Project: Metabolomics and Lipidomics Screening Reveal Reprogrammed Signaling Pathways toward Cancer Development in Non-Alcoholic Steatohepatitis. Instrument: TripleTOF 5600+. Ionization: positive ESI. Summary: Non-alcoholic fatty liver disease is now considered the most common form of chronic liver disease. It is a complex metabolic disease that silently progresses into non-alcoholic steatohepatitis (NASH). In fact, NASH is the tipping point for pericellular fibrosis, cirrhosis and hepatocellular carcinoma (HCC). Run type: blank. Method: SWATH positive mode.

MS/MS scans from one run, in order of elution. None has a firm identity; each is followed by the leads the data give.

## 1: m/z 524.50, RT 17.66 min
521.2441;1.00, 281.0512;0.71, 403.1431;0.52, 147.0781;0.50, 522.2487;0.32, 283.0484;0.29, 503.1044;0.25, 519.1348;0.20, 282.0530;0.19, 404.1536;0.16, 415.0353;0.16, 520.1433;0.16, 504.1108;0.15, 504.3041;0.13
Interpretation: Reads as siloxane background ion. A better scan would help confirm this.

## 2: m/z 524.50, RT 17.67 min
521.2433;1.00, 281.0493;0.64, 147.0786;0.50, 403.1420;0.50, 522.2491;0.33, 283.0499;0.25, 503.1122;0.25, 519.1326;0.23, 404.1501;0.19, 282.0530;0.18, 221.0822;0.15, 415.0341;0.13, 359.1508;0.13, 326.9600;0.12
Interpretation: Reads as siloxane background ion. A better scan would help confirm this.

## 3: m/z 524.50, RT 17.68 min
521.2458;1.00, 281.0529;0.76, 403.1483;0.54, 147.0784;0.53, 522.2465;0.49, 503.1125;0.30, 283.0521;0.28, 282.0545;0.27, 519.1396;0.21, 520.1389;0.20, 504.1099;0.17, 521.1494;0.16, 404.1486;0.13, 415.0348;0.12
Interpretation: Reads as siloxane background ion. A better scan would help confirm this.
